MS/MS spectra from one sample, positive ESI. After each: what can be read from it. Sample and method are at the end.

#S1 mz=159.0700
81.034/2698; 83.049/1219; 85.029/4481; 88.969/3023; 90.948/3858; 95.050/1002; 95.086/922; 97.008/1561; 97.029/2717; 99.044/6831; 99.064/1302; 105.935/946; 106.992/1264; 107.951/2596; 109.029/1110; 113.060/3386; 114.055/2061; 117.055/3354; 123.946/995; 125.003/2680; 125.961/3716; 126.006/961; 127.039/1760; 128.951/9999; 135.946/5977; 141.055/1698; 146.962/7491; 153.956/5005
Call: Reads as inorganic or metal-containing ion. A better scan would help confirm this. Confidence 0.78. It comes off at 87 s.

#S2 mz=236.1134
117.055/419 "C5H9O3+"; 141.055/678 "C7H9O3+"; 159.066/9999 "C7H11O4+"; 218.118/748
Call: Likely triacetin, CC(=O)OCC(COC(C)=O)OC(C)=O (C9H14O6, [M+NH4]+). Confidence 0.80. It comes off at 86 s.
Candidates for C9H14O6 [M+NH4]+, with the chance of each: triacetin, CC(=O)OCC(COC(C)=O)OC(C)=O 80%; 1,1-diacetyloxypropan-2-yl acetate, CC(=O)OC(C)C(OC(C)=O)OC(C)=O 4%; something else 16%

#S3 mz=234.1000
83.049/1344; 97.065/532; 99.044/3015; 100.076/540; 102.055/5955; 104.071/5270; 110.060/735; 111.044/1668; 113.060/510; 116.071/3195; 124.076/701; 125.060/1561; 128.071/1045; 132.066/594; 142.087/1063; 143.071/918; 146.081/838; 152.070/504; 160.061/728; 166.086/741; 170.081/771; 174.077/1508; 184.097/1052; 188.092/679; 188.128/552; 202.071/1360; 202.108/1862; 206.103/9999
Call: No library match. Formula: undetermined. Low-mass fragments fit 142.087 C7H12NO2+, 128.071 C6H10NO2+, 125.060 C7H9O2+, 124.076 C7H10NO+, 116.071 C5H10NO2+, 113.060 C6H9O2+, 111.044 C6H7O2+, 110.060 C6H8NO+, 104.071 C4H10NO2+, 102.055 C4H8NO2+, 100.076 C5H10NO+, 99.044 C5H7O2+, 97.065 C6H9O+, 83.049 C5H7O+. It comes off at 85 s.

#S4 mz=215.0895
81.070/670 "C6H9+"; 83.049/529 "C5H7O+"; 93.070/798 "C7H9+"; 95.049/1042 "C6H7O+"; 95.086/622 "C7H11+"; 107.085/607 "C8H11+"; 109.065/857 "C7H9O+"; 109.101/426; 111.044/1070 "C6H7O2+"; 116.071/964; 123.080/735 "C8H11O+"; 125.023/476; 125.096/490; 135.081/437; 137.060/506 "C8H9O2+"; 151.075/815; 151.087/364; 153.055/1078; 153.091/945; 155.070/970 "C8H11O3+"; 155.082/635; 156.066/688; 169.051/408; 173.093/436; 179.083/385; 183.077/434; 197.094/553; 215.089/9999 "precursor"
Call: Best ion formula, uncertain: C8H16NaO5+. Confidence 0.69. It comes off at 85 s.

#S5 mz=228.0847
100.112/731 "C6H14N+"; 101.115/587; 124.076/831 "C7H10NO+"; 136.076/723 "C8H10NO+"; 142.086/403 "C7H12NO2+"; 150.092/684; 154.086/659 "C8H12NO2+"; 163.941/1252; 168.066/782 "C8H10NO3+"; 168.102/850; 168.139/1157; 169.086/306; 181.951/313; 182.081/317; 182.118/373; 183.113/411; 196.058/9999 "C7H11NNaO4+"; 210.076/707; 210.112/673; 210.149/1014; 210.168/366; 228.084/4794 "precursor"
Call: Ion C8H15NNaO5+, likely [M+Na]+ of C8H15NO5; structure open. Confidence 0.80. It comes off at 83 s.

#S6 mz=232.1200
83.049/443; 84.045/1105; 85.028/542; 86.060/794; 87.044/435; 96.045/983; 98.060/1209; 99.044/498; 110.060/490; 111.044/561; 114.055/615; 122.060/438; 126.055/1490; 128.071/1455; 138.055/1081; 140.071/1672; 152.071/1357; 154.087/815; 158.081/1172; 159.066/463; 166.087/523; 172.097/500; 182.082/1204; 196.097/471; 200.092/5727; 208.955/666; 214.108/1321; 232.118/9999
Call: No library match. Formula: undetermined. Low-mass fragments fit 172.097 C8H14NO3+, 166.087 C9H12NO2+, 159.066 C7H11O4+, 158.081 C7H12NO3+, 154.087 C8H12NO2+, 140.071 C7H10NO2+, 128.071 C6H10NO2+, 126.055 C6H8NO2+, 114.055 C5H8NO2+, 111.044 C6H7O2+, 110.060 C6H8NO+, 99.044 C5H7O2+, 98.060 C5H8NO+, 96.045 C5H6NO+, 87.044 C4H7O2+, 86.060 C4H8NO+, 84.045 C4H6NO+, 83.049 C5H7O+. Often a marker: 84.045 (glutamate or glutamine fragment); isomers are possible. It comes off at 85 s.

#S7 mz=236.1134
117.055/367; 141.055/316; 159.066/9999 "C7H11O4+"; 218.119/665
Call: Likely triacetin, CC(=O)OCC(COC(C)=O)OC(C)=O (C9H14O6, [M+NH4]+). Confidence 0.80. It comes off at 79 s.
Candidates for C9H14O6 [M+NH4]+, with the chance of each: triacetin, CC(=O)OCC(COC(C)=O)OC(C)=O 80%; 1,1-diacetyloxypropan-2-yl acetate, CC(=O)OC(C)C(OC(C)=O)OC(C)=O 4%; something else 16%

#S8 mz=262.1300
84.045/426 "C4H6NO+"; 86.060/1302 "C4H8NO+"; 98.060/850 "C5H8NO+"; 99.044/555 "C5H7O2+"; 104.071/632 "C4H10NO2+"; 110.060/392; 124.076/461 "C7H10NO+"; 126.055/654 "C6H8NO2+"; 128.071/537 "C6H10NO2+"; 141.055/480 "C7H9O3+"; 146.082/587 "C6H12NO3+"; 152.071/501 "C8H10NO2+"; 158.082/516 "C7H12NO3+"; 166.087/531 "C9H12NO2+"; 173.046/434; 184.097/889 "C9H14NO3+"; 202.107/557 "C9H16NO4+"; 202.124/551; 212.092/1806 "C10H14NO4+"; 226.108/607 "C11H16NO4+"; 230.103/9999 "C10H16NO5+"; 244.097/335; 244.117/5366 "C11H18NO5+"
Call: Best ion formula, uncertain: C11H20NO6+. Confidence 0.77. It comes off at 77 s.

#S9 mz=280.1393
84.045/4978 "C4H6NO+"; 98.060/1737 "C5H8NO+"; 99.044/1467 "C5H7O2+"; 104.071/8926 "C4H10NO2+"; 111.045/2053 "C6H7O2+"; 116.071/5755 "C5H10NO2+"; 127.039/1390 "C6H7O3+"; 128.071/9999 "C6H10NO2+"; 144.066/7567 "C6H10NO3+"; 150.027/1242; 152.071/1798 "C8H10NO2+"; 154.086/691 "C8H12NO2+"; 156.066/3260; 158.082/1946 "C7H12NO3+"; 159.066/4223 "C7H11O4+"; 160.098/663 "C7H14NO3+"; 176.092/3340 "C7H14NO4+"; 188.092/6549 "C8H14NO4+"; 194.118/660; 203.112/580; 214.108/604 "C10H16NO4+"; 216.140/1314; 220.118/8774 "C9H18NO5+"; 230.102/3737 "C10H16NO5+"; 234.113/662; 234.151/1131; 248.112/2384; 262.108/1644
Call: Ion C11H22NO7+, likely [M+H]+ of C11H21NO7; structure open. Confidence 0.87. It comes off at 79 s.

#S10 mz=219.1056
79.055/459 "C6H7+"; 81.070/318; 83.050/476 "C5H7O+"; 85.029/466 "C4H5O2+"; 85.065/9999 "C5H9O+"; 87.045/537 "C4H7O2+"; 95.049/411 "C6H7O+"; 97.029/318; 97.065/2344 "C6H9O+"; 99.092/548; 100.040/405; 101.060/834 "C5H9O2+"; 103.021/311; 111.044/321; 115.039/2210 "C5H7O3+"; 115.076/5434 "C6H11O2+"; 125.060/2093 "C7H9O2+"; 129.055/497 "C6H9O3+"; 132.066/1250; 135.048/2629 "C5H11O2S+"; 142.050/829; 145.049/507; 157.086/2685 "C8H13O3+"; 159.066/540; 174.077/1028; 201.106/420; 219.106/9652 "precursor"
Call: Best ion formula, uncertain: C10H19O3S+. A better scan would help confirm this. Confidence 0.79. It comes off at 84 s.

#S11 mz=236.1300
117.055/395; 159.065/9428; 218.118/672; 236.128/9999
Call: Best ion formula, uncertain: C13H18NO3+. It comes off at 75 s.

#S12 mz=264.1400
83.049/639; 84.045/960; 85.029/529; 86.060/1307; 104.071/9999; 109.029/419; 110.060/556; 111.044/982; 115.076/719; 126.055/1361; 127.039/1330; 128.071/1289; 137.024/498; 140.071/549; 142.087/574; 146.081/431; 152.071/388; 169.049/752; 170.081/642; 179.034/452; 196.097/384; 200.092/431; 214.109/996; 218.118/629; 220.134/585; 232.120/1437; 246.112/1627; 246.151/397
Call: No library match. Formula: undetermined. Low-mass fragments fit 128.071 C6H10NO2+, 84.045 C4H6NO+, 83.049 C5H7O+. It comes off at 87 s.

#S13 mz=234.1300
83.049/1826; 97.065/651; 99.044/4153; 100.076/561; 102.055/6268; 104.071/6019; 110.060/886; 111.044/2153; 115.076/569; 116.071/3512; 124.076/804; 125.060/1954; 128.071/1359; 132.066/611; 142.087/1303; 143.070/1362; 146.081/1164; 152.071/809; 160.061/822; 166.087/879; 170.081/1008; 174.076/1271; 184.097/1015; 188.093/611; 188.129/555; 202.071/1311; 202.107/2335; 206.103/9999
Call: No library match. Formula: undetermined. It comes off at 84 s.

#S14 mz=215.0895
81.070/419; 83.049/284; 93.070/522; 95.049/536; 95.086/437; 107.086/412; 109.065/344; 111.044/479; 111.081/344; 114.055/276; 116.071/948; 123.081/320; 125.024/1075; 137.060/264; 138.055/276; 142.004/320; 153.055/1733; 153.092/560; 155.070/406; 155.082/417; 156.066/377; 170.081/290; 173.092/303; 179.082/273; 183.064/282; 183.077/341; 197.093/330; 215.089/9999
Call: Best ion formula, uncertain: C8H16NaO5+. It comes off at 78 s.

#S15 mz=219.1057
79.055/551 "C6H7+"; 81.070/495 "C6H9+"; 83.049/740 "C5H7O+"; 85.029/781 "C4H5O2+"; 85.065/9106 "C5H9O+"; 87.044/917 "C4H7O2+"; 95.049/455 "C6H7O+"; 97.029/499 "C5H5O2+"; 97.065/2651 "C6H9O+"; 99.044/793 "C5H7O2+"; 101.024/530 "C4H5O3+"; 101.060/779 "C5H9O2+"; 111.044/619 "C6H7O2+"; 111.081/582 "C7H11O+"; 115.039/2981 "C5H7O3+"; 115.076/8085 "C6H11O2+"; 125.060/2588 "C7H9O2+"; 129.055/691 "C6H9O3+"; 135.048/2673 "C5H11O2S+"; 139.076/750 "C8H11O2+"; 145.050/565; 145.102/588; 157.086/4929 "C8H13O3+"; 159.065/778; 173.097/483; 174.077/536; 202.123/603; 219.106/9999 "precursor"
Call: Ion C10H19O3S+, likely [M+H]+ of C10H18O3S; structure open. A better scan would help confirm this. Confidence 0.72. It comes off at 78 s.

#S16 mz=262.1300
86.060/1374 "C4H8NO+"; 98.060/652 "C5H8NO+"; 99.044/431 "C5H7O2+"; 104.071/448 "C4H10NO2+"; 111.044/301; 114.055/324; 124.076/302; 126.055/612 "C6H8NO2+"; 128.071/422 "C6H10NO2+"; 132.066/310; 146.082/480 "C6H12NO3+"; 158.082/446 "C7H12NO3+"; 184.097/1077 "C9H14NO3+"; 186.113/401 "C9H16NO3+"; 202.108/723 "C9H16NO4+"; 202.124/322; 212.092/1584 "C10H14NO4+"; 216.123/317; 226.108/450 "C11H16NO4+"; 230.103/9999 "C10H16NO5+"; 244.117/4509 "C11H18NO5+"
Call: Best ion formula, uncertain: C11H20NO6+. Confidence 0.77. It comes off at 82 s.

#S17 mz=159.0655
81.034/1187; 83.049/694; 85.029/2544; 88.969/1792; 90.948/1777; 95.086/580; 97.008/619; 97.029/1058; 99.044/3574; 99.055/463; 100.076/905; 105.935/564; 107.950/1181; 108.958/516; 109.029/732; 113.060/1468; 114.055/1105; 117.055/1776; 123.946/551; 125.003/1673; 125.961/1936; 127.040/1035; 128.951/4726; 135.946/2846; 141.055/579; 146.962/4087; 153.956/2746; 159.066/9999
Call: Composition C7H11O4+; not identified further. May be an in-source fragment. Some main peaks are unassigned, so the spectrum may be mixed. It comes off at 75 s.

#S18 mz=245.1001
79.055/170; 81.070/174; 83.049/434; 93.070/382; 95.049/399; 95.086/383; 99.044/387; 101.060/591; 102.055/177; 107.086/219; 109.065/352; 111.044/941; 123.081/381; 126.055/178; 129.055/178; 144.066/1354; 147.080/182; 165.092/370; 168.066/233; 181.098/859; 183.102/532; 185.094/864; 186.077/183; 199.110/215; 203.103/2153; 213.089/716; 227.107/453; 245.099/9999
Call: Best ion formula, uncertain: C9H18NaO6+. It comes off at 80 s.

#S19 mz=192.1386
87.044/189; 88.022/271; 100.076/281 "C5H10NO+"; 119.049/4775 "C8H7O+"; 119.994/1966; 123.965/157; 127.039/166; 132.066/282; 146.060/155; 146.096/150; 160.087/486; 164.107/175; 174.091/297; 174.128/171; 174.952/147; 192.139/9999 "precursor"
Call: Composition C12H18NO+; not identified further. Likely class: Benzene and substituted derivatives. A better scan would help confirm this. Confidence 0.98. It comes off at 85 s.

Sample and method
Source given for the study: environmental samples
MS platform: Q Exactive
Run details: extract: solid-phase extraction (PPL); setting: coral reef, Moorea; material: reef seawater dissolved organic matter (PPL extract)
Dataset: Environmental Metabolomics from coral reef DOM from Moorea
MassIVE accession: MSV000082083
